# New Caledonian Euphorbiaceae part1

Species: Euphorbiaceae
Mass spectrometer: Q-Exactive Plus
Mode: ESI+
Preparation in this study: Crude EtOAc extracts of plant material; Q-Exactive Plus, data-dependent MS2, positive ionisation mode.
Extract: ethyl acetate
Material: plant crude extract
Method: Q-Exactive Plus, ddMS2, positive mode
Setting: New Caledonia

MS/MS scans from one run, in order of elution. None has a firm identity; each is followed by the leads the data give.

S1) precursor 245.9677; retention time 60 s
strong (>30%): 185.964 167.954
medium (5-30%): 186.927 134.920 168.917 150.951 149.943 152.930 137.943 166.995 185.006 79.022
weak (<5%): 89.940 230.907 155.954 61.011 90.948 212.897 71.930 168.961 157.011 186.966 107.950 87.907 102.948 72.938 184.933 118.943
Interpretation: Reads as inorganic or metal-containing ion. (p = 0.80)

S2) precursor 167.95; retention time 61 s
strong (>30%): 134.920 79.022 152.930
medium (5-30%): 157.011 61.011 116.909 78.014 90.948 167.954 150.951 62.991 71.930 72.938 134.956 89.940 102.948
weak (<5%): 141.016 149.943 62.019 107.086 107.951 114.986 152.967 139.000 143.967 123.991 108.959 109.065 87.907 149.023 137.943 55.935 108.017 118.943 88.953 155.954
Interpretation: Reads as inorganic or metal-containing ion. (p = 0.80)

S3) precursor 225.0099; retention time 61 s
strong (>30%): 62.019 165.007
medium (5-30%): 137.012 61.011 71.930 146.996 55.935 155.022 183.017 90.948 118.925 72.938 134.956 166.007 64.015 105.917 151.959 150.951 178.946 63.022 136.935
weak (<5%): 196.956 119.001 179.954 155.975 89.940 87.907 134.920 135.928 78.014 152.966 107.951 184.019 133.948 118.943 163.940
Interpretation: Formula: undetermined. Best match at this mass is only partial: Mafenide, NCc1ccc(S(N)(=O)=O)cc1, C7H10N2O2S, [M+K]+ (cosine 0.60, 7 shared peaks).

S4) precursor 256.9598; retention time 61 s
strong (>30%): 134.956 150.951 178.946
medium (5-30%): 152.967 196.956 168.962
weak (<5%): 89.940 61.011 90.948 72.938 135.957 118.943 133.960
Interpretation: Reads as inorganic or metal-containing ion. (p = 0.80)

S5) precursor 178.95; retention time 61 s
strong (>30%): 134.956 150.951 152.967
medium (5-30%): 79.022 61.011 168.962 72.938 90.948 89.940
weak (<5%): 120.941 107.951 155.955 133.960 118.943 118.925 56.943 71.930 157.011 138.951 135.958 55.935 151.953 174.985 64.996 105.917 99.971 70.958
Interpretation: Reads as inorganic or metal-containing ion. (p = 0.80)

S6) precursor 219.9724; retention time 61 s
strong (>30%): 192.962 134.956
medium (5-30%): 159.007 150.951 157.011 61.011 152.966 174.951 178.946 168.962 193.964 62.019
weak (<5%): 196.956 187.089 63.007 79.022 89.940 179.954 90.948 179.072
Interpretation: Reads as inorganic or metal-containing ion. (p = 0.80)

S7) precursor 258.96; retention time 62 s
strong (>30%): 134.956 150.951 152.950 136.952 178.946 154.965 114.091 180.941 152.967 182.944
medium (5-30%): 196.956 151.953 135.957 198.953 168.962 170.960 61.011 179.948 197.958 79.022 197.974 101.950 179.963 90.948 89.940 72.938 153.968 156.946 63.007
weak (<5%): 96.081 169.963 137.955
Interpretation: Reads as inorganic or metal-containing ion. (p = 0.80)

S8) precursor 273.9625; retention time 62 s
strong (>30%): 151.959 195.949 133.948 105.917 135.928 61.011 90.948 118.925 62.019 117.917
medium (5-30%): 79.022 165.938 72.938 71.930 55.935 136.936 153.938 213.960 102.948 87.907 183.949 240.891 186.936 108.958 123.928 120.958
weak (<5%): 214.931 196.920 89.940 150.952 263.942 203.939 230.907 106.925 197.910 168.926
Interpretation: Reads as inorganic or metal-containing ion. (p = 0.80)

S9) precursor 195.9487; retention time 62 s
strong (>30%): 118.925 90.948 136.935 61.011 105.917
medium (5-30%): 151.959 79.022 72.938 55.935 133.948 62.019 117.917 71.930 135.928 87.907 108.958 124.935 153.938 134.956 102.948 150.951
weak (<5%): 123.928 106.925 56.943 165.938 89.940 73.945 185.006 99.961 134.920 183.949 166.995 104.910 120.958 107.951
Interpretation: Reads as inorganic or metal-containing ion. (p = 0.80)

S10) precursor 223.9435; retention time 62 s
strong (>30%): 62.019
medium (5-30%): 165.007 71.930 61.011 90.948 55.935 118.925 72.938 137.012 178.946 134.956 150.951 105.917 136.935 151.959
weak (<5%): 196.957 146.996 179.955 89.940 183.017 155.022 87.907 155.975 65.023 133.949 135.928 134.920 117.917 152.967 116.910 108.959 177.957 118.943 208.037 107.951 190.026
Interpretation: Reads as inorganic or metal-containing ion. (p = 0.80)

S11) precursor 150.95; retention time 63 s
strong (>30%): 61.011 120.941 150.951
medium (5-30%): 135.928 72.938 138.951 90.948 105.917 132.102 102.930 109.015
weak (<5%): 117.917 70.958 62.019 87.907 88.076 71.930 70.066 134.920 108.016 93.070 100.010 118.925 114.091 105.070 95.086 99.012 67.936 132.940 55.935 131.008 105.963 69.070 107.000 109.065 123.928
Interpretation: Reads as inorganic or metal-containing ion. (p = 0.80)

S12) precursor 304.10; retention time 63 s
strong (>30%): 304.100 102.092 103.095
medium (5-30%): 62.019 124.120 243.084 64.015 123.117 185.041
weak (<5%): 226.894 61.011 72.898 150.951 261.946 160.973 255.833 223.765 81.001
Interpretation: Low-mass fragments fit 123.117 C9H15+, 102.092 C5H12NO+. Formula: undetermined. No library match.

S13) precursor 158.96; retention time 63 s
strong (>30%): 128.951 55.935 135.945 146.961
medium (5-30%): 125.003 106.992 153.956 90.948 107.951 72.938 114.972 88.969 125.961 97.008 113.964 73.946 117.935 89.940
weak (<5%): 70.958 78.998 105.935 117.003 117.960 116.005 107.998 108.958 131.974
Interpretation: Reads as inorganic or metal-containing ion. (p = 0.80)

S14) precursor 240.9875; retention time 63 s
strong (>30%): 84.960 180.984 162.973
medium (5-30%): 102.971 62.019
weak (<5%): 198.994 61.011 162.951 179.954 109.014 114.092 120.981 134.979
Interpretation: Reads as inorganic or metal-containing ion. (p = 0.80)

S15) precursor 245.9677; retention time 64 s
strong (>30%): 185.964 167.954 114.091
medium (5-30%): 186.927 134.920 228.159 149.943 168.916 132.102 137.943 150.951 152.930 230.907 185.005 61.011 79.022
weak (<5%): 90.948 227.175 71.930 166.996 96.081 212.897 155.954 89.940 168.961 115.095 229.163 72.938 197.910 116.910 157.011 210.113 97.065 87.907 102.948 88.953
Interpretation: Reads as inorganic or metal-containing ion. (p = 0.80)

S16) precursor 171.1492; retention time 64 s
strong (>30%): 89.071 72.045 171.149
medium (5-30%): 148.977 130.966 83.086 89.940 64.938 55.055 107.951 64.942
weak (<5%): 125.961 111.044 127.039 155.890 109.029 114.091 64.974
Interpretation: Low-mass fragments fit 89.071 C3H9N2O+, 83.086 C6H11+, 72.045 C3H6NO+, 55.055 C4H7+. Formula: undetermined. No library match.
